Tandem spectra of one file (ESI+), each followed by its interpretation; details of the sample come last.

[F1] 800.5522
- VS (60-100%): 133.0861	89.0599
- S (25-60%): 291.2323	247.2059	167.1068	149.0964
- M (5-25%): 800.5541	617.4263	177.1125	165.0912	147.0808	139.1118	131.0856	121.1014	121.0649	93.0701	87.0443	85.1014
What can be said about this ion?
Ion formula probably C41H79NNaO12+. Another ion of the same compound would help confirm this. tR 11.4 min.
Peak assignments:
- m/z 800.5541 C41H79NNaO12+ (precursor)
- m/z 617.4263 C33H61O10+ loss of C8H18NNaO2
- m/z 291.2323 C19H31O2+
- m/z 247.2059 C17H27O+
- m/z 167.1068 C10H15O2+
- m/z 165.0912 C10H13O2+
- m/z 149.0964 C10H13O+
- m/z 147.0808 C10H11O+
- m/z 139.1118 C9H15O+
- m/z 131.0856 C10H11+
- m/z 121.1014 C9H13+
- m/z 121.0649 C8H9O+
- m/z 93.0701 C7H9+
- m/z 87.0443 C4H7O2+
- m/z 85.1014 C6H13+

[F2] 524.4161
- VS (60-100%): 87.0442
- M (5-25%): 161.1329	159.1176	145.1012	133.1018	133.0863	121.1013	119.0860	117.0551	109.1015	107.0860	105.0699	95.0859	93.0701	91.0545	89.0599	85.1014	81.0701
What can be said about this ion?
Likely formula C27H54O8 ([M+NH4]+, ion C27H58NO8+). This scan alone may not settle the call. tR 11.4 min.
Peak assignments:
- m/z 161.1329 C12H17+
- m/z 159.1176 C12H15+
- m/z 145.1012 C11H13+
- m/z 133.1018 C10H13+
- m/z 121.1013 C9H13+
- m/z 119.0860 C9H11+
- m/z 117.0551 C5H9O3+
- m/z 109.1015 C8H13+
- m/z 107.0860 C8H11+
- m/z 105.0699 C8H9+
- m/z 95.0859 C7H11+
- m/z 93.0701 C7H9+
- m/z 91.0545 C7H7+
- m/z 87.0442 C4H7O2+
- m/z 85.1014 C6H13+
- m/z 81.0701 C6H9+

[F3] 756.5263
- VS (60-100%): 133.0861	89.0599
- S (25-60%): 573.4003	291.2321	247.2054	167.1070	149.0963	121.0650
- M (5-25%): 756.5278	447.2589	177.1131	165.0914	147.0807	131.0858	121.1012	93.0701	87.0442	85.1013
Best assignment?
Ion formula probably C41H74NO11+. tR 11.4 min.
Peak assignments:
- m/z 756.5278 C41H74NO11+ (precursor)
- m/z 573.4003 C31H57O9+ loss of C10H17NO2
- m/z 447.2589 C22H39O9+
- m/z 291.2321 C19H31O2+
- m/z 247.2054 C17H27O+
- m/z 167.1070 C10H15O2+
- m/z 165.0914 C10H13O2+
- m/z 149.0963 C10H13O+
- m/z 147.0807 C10H11O+
- m/z 131.0858 C10H11+
- m/z 121.1012 C9H13+
- m/z 121.0650 C8H9O+
- m/z 93.0701 C7H9+
- m/z 87.0442 C4H7O2+
- m/z 85.1013 C6H13+

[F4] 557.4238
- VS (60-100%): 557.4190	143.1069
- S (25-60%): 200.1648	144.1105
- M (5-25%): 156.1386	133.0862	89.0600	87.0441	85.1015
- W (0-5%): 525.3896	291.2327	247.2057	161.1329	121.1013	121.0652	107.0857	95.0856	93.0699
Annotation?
Low-mass fragments fit 156.1386 C9H18NO+, 143.1069 C8H15O2+, 133.0862 C6H13O3+, 89.0600 C4H9O2+, 87.0441 C4H7O2+, 85.1015 C6H13+. tR 11.6 min.

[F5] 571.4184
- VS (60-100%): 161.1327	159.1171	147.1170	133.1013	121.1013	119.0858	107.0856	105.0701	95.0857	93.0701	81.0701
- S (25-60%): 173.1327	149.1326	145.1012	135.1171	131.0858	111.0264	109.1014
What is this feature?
Candidate ion formulas, none certain: C36H59O3S+ 0.86. Top candidate: [M+H]+ of C36H58O3S. If C36H59O3S+: fragment formulas: 173.1327 C13H17+, 161.1327 C12H17+, 159.1171 C12H15+, 149.1326 C11H17+, 147.1170 C11H15+, 145.1012 C11H13+, 135.1171 C10H15+, 133.1013 C10H13+, 131.0858 C10H11+, 121.1013 C9H13+, 119.0858 C9H11+, 111.0264 C6H7S+, 109.1014 C8H13+, 107.0856 C8H11+, 105.0701 C8H9+, 95.0857 C7H11+, 93.0701 C7H9+, 81.0701 C6H9+. tR 11.6 min.

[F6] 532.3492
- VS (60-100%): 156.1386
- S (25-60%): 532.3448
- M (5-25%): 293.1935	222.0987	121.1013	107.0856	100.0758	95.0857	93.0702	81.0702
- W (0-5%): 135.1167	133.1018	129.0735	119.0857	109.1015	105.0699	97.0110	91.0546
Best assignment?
Low-mass fragments fit 156.1386 C9H18NO+, 121.1013 C9H13+, 107.0856 C8H11+, 100.0758 C5H10NO+, 95.0857 C7H11+, 93.0702 C7H9+, 81.0702 C6H9+. Candidate ion formulas, none certain: C28H54NO4S2+ 0.25. tR 11.6 min.

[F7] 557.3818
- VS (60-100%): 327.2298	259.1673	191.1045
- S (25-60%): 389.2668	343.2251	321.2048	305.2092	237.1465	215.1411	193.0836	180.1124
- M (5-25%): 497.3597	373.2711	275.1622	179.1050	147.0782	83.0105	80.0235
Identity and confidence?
Ion formula probably C32H54NaO6+. tR 11.7 min.
Peak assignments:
- m/z 497.3597 C30H50NaO4+ loss of C2H4O2
- m/z 389.2668 C22H38NaO4+ loss of C10H16O2
- m/z 373.2711 C22H38NaO3+ loss of C10H16O3
- m/z 343.2251 C20H32NaO3+
- m/z 327.2298 C20H32NaO2+
- m/z 321.2048 C17H30NaO4+
- m/z 305.2092 C17H30NaO3+
- m/z 275.1622 C15H24NaO3+
- m/z 259.1673 C15H24NaO2+
- m/z 237.1465 C12H22NaO3+
- m/z 215.1411 C13H20NaO+
- m/z 193.0836 C9H14NaO3+
- m/z 191.1045 C10H16NaO2+
- m/z 179.1050 C9H16NaO2+
- m/z 147.0782 C8H12NaO+
- m/z 83.0105 C2H4NaO2+

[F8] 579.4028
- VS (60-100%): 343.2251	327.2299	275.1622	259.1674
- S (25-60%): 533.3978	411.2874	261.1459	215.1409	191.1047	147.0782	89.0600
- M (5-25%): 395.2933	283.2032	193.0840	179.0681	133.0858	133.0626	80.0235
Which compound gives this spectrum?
Ion formula probably C35H56NaO5+. Another ion of the same compound would help confirm this. tR 11.8 min.
Peak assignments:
- m/z 533.3978 C34H54NaO3+ loss of CH2O2
- m/z 411.2874 C25H40NaO3+ loss of C10H16O2
- m/z 395.2933 C25H40NaO2+ loss of C10H16O3
- m/z 343.2251 C20H32NaO3+
- m/z 327.2299 C20H32NaO2+
- m/z 283.2032 C18H28NaO+
- m/z 275.1622 C15H24NaO3+
- m/z 261.1459 C14H22NaO3+
- m/z 259.1674 C15H24NaO2+
- m/z 215.1409 C13H20NaO+
- m/z 193.0840 C9H14NaO3+
- m/z 191.1047 C10H16NaO2+
- m/z 179.0681 C8H12NaO3+
- m/z 147.0782 C8H12NaO+
- m/z 133.0626 C7H10NaO+

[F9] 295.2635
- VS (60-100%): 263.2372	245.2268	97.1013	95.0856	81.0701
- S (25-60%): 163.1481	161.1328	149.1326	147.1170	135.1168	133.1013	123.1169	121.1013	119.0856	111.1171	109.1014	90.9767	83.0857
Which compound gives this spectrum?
Tentatively the lipid FA 18:1;O methyl ester (C19H36O3, [M+H-H2O]+). tR 11.8 min.
Peak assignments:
- m/z 263.2372 C18H31O+ loss of CH4O
- m/z 245.2268 C18H29+ loss of CH6O2
- m/z 163.1481 C12H19+ loss of C7H16O2
- m/z 161.1328 C12H17+ loss of C7H18O2
- m/z 149.1326 C11H17+ loss of C8H18O2
- m/z 147.1170 C11H15+ loss of C8H20O2
- m/z 135.1168 C10H15+ loss of C9H20O2
- m/z 133.1013 C10H13+ loss of C9H22O2
- m/z 123.1169 C9H15+ loss of C10H20O2
- m/z 121.1013 C9H13+ loss of C10H22O2
- m/z 119.0856 C9H11+ loss of C10H24O2
- m/z 111.1171 C8H15+ loss of C11H20O2
- m/z 109.1014 C8H13+ loss of C11H22O2
- m/z 97.1013 C7H13+ loss of C12H22O2
- m/z 95.0856 C7H11+
- m/z 83.0857 C6H11+
- m/z 81.0701 C6H9+

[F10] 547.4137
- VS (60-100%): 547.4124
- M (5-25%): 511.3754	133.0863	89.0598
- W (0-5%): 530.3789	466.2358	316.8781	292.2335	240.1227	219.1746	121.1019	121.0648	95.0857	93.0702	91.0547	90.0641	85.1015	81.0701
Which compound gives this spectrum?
Low-mass fragments fit 133.0863 C6H13O3+, 121.0648 C8H9O+, 95.0857 C7H11+, 93.0702 C7H9+, 91.0547 C7H7+, 89.0598 C4H9O2+, 85.1015 C6H13+, 81.0701 C6H9+. Possible markers: 133.0863 (polyethylene glycol unit), 91.0547 (benzyl or tropylium), 89.0598 (polyethylene glycol unit). tR 11.9 min.

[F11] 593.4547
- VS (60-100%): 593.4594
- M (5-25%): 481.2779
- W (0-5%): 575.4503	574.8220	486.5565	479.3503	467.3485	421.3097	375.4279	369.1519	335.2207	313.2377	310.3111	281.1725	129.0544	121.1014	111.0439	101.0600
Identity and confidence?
Low-mass fragments fit 129.0544 C6H9O3+, 121.1014 C9H13+, 111.0439 C6H7O2+, 101.0600 C5H9O2+. tR 12.0 min.

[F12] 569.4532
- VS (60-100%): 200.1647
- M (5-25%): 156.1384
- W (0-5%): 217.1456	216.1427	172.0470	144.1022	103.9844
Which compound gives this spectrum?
Ion formula probably C35H62NaO4+. Another ion of the same compound would help confirm this. Much of the strong signal is not assigned to this ion. tR 12.1 min.

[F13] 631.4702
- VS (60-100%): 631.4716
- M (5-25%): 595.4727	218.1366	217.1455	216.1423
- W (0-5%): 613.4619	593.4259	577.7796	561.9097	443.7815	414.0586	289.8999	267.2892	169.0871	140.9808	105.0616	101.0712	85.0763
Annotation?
Low-mass fragments fit 101.0712 C4H9N2O+, 85.0763 C4H9N2+. tR 12.1 min.

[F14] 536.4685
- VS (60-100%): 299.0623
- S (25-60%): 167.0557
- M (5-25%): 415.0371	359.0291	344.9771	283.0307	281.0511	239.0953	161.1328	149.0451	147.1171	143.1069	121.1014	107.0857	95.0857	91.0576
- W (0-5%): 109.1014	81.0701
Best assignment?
Likely siloxane background ion. tR 12.2 min.

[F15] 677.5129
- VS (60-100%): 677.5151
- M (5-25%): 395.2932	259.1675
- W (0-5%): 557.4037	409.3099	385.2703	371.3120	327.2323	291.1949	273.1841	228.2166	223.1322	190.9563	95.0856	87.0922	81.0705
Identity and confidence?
Low-mass fragments fit 95.0856 C7H11+, 87.0922 C4H11N2+, 81.0705 C6H9+. tR 12.2 min.

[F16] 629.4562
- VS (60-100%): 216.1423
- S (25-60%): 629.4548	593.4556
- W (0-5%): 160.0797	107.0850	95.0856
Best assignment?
Candidate ion formulas, none certain: C34H65N2O6S+ 0.11. tR 12.2 min.

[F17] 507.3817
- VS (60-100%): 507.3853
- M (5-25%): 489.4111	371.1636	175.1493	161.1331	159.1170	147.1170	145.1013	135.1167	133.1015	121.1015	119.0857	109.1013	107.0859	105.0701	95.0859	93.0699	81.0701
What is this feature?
Low-mass fragments fit 161.1331 C12H17+, 159.1170 C12H15+, 147.1170 C11H15+, 145.1013 C11H13+, 135.1167 C10H15+, 133.1015 C10H13+, 121.1015 C9H13+, 119.0857 C9H11+, 109.1013 C8H13+, 107.0859 C8H11+, 105.0701 C8H9+, 95.0859 C7H11+, 93.0699 C7H9+, 81.0701 C6H9+. Candidate ion formulas, none certain: C27H56O6P+ 0.48. tR 12.2 min.

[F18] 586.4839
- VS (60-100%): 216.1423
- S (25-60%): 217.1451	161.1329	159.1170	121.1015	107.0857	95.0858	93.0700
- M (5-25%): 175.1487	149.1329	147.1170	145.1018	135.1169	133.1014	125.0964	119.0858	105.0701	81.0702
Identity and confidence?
Low-mass fragments fit 161.1329 C12H17+, 159.1170 C12H15+, 149.1329 C11H17+, 147.1170 C11H15+, 145.1018 C11H13+, 135.1169 C10H15+, 133.1014 C10H13+, 125.0964 C8H13O+, 121.1015 C9H13+, 119.0858 C9H11+, 107.0857 C8H11+, 105.0701 C8H9+, 95.0858 C7H11+, 93.0700 C7H9+, 81.0702 C6H9+. tR 12.2 min.

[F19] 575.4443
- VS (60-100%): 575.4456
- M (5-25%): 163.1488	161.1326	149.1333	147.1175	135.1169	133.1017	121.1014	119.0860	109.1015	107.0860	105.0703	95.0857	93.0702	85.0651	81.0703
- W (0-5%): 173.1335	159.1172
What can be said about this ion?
Low-mass fragments fit 163.1488 C12H19+, 161.1326 C12H17+, 159.1172 C12H15+, 147.1175 C11H15+, 135.1169 C10H15+, 133.1017 C10H13+, 121.1014 C9H13+, 119.0860 C9H11+, 109.1015 C8H13+, 107.0860 C8H11+, 105.0703 C8H9+, 95.0857 C7H11+, 93.0702 C7H9+, 85.0651 C5H9O+, 81.0703 C6H9+. tR 12.3 min.

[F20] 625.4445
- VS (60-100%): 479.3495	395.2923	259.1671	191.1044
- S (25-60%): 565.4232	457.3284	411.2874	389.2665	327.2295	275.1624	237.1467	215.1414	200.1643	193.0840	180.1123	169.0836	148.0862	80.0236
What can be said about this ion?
Ion formula probably C37H62NaO6+. Another ion of the same compound would help confirm this. tR 12.4 min.
Peak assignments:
- m/z 565.4232 C35H58NaO4+ loss of C2H4O2
- m/z 479.3495 C30H48NaO3+ loss of C7H14O3
- m/z 457.3284 C27H46NaO4+ loss of C10H16O2
- m/z 411.2874 C25H40NaO3+
- m/z 395.2923 C25H40NaO2+
- m/z 389.2665 C22H38NaO4+
- m/z 327.2295 C20H32NaO2+
- m/z 275.1624 C15H24NaO3+
- m/z 259.1671 C15H24NaO2+
- m/z 237.1467 C12H22NaO3+
- m/z 215.1414 C13H20NaO+
- m/z 193.0840 C9H14NaO3+
- m/z 191.1044 C10H16NaO2+
- m/z 169.0836 C7H14NaO3+

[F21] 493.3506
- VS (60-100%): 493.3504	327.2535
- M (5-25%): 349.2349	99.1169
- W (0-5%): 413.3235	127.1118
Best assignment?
Ion formula probably C27H50NaO6+. tR 12.5 min.
Peak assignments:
- m/z 493.3504 C27H50NaO6+ (precursor)
- m/z 349.2349 C19H34NaO4+ loss of C8H16O2
- m/z 327.2535 C19H35O4+ loss of C8H15NaO2
- m/z 99.1169 C7H15+

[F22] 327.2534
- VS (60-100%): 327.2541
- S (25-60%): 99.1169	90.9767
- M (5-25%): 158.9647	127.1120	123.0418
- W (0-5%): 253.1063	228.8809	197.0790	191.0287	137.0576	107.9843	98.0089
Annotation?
Low-mass fragments fit 127.1120 C8H15O+, 99.1169 C7H15+. tR 12.5 min.

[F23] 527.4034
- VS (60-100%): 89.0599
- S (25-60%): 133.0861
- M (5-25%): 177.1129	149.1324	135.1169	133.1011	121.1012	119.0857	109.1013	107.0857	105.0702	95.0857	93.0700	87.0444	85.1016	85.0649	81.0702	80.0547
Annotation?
Low-mass fragments fit 149.1324 C11H17+, 135.1169 C10H15+, 133.1011 C10H13+, 133.0861 C6H13O3+, 121.1012 C9H13+, 119.0857 C9H11+, 109.1013 C8H13+, 107.0857 C8H11+, 105.0702 C8H9+, 95.0857 C7H11+, 93.0700 C7H9+, 89.0599 C4H9O2+, 87.0444 C4H7O2+, 85.1016 C6H13+, 85.0649 C5H9O+, 81.0702 C6H9+. Possible markers: 133.0861 (polyethylene glycol unit), 89.0599 (polyethylene glycol unit). tR 12.5 min.

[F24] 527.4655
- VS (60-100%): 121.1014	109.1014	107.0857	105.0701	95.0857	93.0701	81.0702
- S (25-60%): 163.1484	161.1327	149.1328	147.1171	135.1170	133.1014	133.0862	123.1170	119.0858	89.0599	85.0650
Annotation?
Low-mass fragments fit 163.1484 C12H19+, 161.1327 C12H17+, 149.1328 C11H17+, 147.1171 C11H15+, 135.1170 C10H15+, 133.1014 C10H13+, 133.0862 C6H13O3+, 123.1170 C9H15+, 121.1014 C9H13+, 119.0858 C9H11+, 109.1014 C8H13+, 107.0857 C8H11+, 105.0701 C8H9+, 95.0857 C7H11+, 93.0701 C7H9+, 89.0599 C4H9O2+, 85.0650 C5H9O+, 81.0702 C6H9+. Possible markers: 133.0862 (polyethylene glycol unit), 89.0599 (polyethylene glycol unit). tR 12.5 min.

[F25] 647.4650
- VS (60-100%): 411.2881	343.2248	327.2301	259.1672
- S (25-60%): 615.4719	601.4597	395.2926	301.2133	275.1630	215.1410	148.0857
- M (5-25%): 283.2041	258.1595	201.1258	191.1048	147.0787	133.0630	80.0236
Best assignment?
Losses from the precursor: CH2O2 to 601.4597. Candidate ion formulas, none certain: C40H64NaO5+ 0.13. tR 12.5 min.

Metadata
Source given for the study: environmental samples
Acquired on: Q Exactive
Preparation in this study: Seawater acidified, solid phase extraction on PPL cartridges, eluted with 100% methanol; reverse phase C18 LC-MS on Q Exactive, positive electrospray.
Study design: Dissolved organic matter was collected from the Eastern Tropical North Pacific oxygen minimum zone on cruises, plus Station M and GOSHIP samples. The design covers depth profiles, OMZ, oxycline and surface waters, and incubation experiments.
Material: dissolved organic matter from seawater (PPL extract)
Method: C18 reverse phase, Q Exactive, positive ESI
Extract: solid phase extraction (PPL), methanol
Setting: Station M
Project: Lab ETNP 2017 and 2018
MassIVE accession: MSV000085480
